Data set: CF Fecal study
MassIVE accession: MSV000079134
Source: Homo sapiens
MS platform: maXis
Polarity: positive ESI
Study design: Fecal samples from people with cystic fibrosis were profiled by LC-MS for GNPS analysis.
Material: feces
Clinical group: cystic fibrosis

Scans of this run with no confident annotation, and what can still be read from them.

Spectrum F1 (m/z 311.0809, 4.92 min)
311.0802	100	C12H15N4O4S+ precursor
156.0749	44
108.0434	20	C6H6NO+
156.0110	17	C6H6NO2S+ (*S(=O)(=O)c1ccc(N)cc1)
154.0599	14	C6H8N3O2+ (*Nc1cc(OC)nc(OC)n1)
245.0976	12
173.0617	10
127.0547	7	C10H7+
155.0677	7
141.0492	5
Annotation?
[M+H]+ of C12H14N4O4S, probably Sulfadimethoxine, COc1cc(NS(=O)(=O)c2ccc(N)cc2)nc(OC)n1. Likely class: Benzene and substituted derivatives.
Ranked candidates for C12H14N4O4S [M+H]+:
- Sulfadimethoxine, COc1cc(NS(=O)(=O)c2ccc(N)cc2)nc(OC)n1, p=76%
- sulphamoprine, COc1cc(OC)nc(NS(=O)(=O)c2ccc(N)cc2)n1, p=9%
- Sulfadoxine, COc1ncnc(NS(=O)(=O)c2ccc(N)cc2)c1OC, p=5%
- other, p=10%

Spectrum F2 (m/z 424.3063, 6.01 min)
353.2480	100	C24H33O2+ (loss of H9NO3)
389.2678	67	C24H37O4+ (loss of H2O + NH3)
371.2575	44	C24H35O3+ (loss of 2 H2O + NH3)
335.2368	29	C24H31O+ (loss of H11NO4)
354.2497	21
390.2716	19
271.1707	16
235.1464	14
245.1531	14
253.1592	13
372.2599	13
317.2244	11
209.1318	10	C16H17+
157.0999	10
336.2371	10
225.1629	9	C17H21+
211.1463	8
227.1427	8	C16H19O+
424.3074	8	C24H42NO5+ precursor
285.1880	7
407.2780	7	C24H39O5+ (loss of NH3)
183.1150	7
297.1841	7
145.1007	7	C11H13+
223.1453	7
159.1171	6	C12H15+
185.1312	6	C14H17+
311.1981	6
199.1486	6	C15H19+
355.2569	6
252.1847	6
197.1315	6	C15H17+
143.0838	6
243.1376	5
293.1841	5
171.1157	5	C13H15+
What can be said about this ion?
[M+NH4]+ of C24H38O5; best candidate, uncertain: 7-Ketodeoxycholic acid, CC(CCC(=O)O)C1CCC2C3C(=O)CC4CC(O)CCC4(C)C3CC(O)C12C. Likely class: Steroids and steroid derivatives.
Ranked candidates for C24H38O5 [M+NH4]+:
- 7-Ketodeoxycholic acid, CC(CCC(=O)O)C1CCC2C3C(=O)CC4CC(O)CCC4(C)C3CC(O)C12C, p=65%
- other, p=35%

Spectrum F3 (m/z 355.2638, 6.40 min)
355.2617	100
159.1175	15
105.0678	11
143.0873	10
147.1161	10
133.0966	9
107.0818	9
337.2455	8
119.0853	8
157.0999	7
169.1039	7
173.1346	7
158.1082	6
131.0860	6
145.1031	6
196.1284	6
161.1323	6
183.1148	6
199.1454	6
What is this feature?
The ion is C24H35O2+.

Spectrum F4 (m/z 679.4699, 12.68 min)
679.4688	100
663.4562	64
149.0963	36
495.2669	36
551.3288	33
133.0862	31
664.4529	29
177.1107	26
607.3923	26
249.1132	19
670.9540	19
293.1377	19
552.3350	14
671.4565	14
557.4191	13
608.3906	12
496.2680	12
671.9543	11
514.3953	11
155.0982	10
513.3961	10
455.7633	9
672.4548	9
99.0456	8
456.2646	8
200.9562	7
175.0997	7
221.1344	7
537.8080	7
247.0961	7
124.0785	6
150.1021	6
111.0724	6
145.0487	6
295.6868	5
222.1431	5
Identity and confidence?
By mass alone: 149.0963 C10H13O+, 133.0862 C6H13O3+. Often a marker: 133.0862 (polyethylene glycol unit); isomers are possible. Formula: undetermined. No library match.

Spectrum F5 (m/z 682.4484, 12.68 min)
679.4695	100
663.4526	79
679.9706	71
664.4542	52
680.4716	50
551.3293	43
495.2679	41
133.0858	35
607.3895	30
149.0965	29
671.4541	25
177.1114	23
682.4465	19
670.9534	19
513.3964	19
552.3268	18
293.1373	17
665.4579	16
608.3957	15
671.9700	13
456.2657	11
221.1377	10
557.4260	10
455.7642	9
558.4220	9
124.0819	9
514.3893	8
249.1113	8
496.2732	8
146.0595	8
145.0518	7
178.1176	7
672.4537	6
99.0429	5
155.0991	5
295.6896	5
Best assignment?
Ion formula probably C44H60NO5+. This spectrum alone may not be enough to confirm it. Much of the strong signal is not assigned to this ion.
